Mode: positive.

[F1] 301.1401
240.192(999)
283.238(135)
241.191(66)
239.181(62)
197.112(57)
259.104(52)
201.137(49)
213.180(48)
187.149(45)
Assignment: Best ion formula, uncertain: C16H22NaO4+. This scan alone may not settle the call. Observed at 575 s.

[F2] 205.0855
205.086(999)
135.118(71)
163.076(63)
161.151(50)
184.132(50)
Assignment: Best ion formula, uncertain: C12H13O3+. Observed at 577 s.

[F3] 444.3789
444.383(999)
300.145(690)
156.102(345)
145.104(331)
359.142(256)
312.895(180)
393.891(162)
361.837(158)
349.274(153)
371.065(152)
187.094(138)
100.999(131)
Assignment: Best ion formula, uncertain: C24H50N3O4+. This scan alone may not settle the call. Observed at 579 s.

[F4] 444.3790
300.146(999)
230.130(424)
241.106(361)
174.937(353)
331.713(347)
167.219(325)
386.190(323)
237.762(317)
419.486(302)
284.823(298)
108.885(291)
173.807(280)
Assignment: Best ion formula, uncertain: C24H50N3O4+. This scan alone may not settle the call. Observed at 589 s.

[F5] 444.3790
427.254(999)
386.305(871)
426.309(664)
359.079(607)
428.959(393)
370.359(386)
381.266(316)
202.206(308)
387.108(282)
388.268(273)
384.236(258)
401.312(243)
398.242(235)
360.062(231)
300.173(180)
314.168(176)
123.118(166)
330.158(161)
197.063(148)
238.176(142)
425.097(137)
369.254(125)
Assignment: Best ion formula, uncertain: C24H50N3O4+. This scan alone may not settle the call. Some main peaks are unassigned, so the spectrum may be mixed. Observed at 590 s.

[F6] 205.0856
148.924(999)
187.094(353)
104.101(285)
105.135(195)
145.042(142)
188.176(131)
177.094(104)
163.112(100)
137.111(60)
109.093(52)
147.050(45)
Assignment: Best ion formula, uncertain: C12H13O3+. This scan alone may not settle the call. Some main peaks are unassigned, so the spectrum may be mixed. Observed at 593 s.

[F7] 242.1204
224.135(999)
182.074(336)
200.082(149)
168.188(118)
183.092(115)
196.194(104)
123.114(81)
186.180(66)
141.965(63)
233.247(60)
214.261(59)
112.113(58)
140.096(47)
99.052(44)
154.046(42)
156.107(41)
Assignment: Best ion formula, uncertain: C12H20NO2S+. This scan alone may not settle the call. Some main peaks are unassigned, so the spectrum may be mixed. Observed at 594 s.

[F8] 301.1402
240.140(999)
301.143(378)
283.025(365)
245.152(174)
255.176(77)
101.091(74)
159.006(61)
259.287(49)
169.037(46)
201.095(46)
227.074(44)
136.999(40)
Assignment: Best ion formula, uncertain: C16H22NaO4+. This scan alone may not settle the call. Observed at 604 s.

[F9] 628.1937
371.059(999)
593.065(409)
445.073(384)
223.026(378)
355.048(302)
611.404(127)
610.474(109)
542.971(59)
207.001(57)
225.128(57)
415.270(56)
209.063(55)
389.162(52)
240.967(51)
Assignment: Reads as siloxane background ion. This scan alone may not settle the call. (p = 0.93). Observed at 605 s.

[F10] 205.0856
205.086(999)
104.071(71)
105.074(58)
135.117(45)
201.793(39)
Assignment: Best ion formula, uncertain: C12H13O3+. This scan alone may not settle the call. Observed at 606 s.

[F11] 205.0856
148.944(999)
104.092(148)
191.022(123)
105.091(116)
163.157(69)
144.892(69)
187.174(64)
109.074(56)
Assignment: Best ion formula, uncertain: C12H13O3+. This scan alone may not settle the call. Some main peaks are unassigned, so the spectrum may be mixed. Observed at 607 s.

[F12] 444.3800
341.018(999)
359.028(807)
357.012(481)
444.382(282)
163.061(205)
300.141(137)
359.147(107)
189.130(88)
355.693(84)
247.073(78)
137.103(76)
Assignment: Reads as siloxane background ion. (p = 0.95). Observed at 612 s.

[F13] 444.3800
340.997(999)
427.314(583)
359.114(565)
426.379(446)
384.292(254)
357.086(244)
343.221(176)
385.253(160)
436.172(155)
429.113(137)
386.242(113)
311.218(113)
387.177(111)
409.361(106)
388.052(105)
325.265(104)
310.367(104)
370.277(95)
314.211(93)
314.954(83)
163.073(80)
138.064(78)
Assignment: Reads as siloxane background ion. This scan alone may not settle the call. (p = 0.93). Observed at 612 s.

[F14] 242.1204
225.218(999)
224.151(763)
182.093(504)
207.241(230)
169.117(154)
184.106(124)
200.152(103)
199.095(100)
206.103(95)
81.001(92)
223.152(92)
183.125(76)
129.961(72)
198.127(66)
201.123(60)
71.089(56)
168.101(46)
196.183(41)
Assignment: Best ion formula, uncertain: C12H20NO2S+. This scan alone may not settle the call. Some main peaks are unassigned, so the spectrum may be mixed. Observed at 613 s.

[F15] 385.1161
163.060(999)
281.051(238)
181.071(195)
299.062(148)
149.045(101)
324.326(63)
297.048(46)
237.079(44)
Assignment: By mass alone: 163.060 C6H11O5+, 149.045 C5H9O5+. Observed at 614 s.

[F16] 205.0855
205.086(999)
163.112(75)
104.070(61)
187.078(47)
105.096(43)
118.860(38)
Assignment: Best ion formula, uncertain: C12H13O3+. This scan alone may not settle the call. Observed at 615 s.

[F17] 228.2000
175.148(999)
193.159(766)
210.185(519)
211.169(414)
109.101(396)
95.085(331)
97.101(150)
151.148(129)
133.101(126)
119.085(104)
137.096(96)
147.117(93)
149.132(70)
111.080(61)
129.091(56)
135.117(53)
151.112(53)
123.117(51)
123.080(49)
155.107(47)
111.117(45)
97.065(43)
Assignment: Unassigned. Observed at 617 s.

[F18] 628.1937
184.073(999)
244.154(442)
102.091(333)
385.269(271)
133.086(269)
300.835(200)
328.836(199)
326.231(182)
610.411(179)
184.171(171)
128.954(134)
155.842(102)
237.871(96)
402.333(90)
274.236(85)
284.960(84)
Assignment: By mass alone: 133.086 C6H13O3+, 102.091 C5H12NO+. Observed at 618 s.

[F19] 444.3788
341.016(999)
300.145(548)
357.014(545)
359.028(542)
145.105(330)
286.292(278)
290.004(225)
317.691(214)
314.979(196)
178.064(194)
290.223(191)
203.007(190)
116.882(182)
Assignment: Reads as siloxane background ion. This scan alone may not settle the call. (p = 0.93). Observed at 621 s.

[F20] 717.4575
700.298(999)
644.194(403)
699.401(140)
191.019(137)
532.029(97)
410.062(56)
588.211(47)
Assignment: Best ion formula, uncertain: C42H61N4O6+. This scan alone may not settle the call. Some main peaks are unassigned, so the spectrum may be mixed. Observed at 625 s.

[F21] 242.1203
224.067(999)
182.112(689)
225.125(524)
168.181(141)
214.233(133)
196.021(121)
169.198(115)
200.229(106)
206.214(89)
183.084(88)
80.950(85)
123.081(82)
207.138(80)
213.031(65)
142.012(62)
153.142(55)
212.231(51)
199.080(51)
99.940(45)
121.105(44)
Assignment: Best ion formula, uncertain: C12H20NO2S+. This scan alone may not settle the call. Some main peaks are unassigned, so the spectrum may be mixed. Observed at 626 s.

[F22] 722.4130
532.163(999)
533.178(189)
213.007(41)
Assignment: Best ion formula, uncertain: C42H57N3NaO6+. This scan alone may not settle the call. Some main peaks are unassigned, so the spectrum may be mixed. Observed at 628 s.

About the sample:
Organism: Homo sapiens
Acquired on: LTQ Velos ETD
Study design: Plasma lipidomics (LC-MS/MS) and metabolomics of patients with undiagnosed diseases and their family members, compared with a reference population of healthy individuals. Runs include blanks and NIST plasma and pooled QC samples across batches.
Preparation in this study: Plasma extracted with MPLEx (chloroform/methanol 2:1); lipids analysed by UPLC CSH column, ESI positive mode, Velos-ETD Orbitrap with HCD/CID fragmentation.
Material: blood plasma
Method: LC-MS/MS lipidomics, positive mode
Clinical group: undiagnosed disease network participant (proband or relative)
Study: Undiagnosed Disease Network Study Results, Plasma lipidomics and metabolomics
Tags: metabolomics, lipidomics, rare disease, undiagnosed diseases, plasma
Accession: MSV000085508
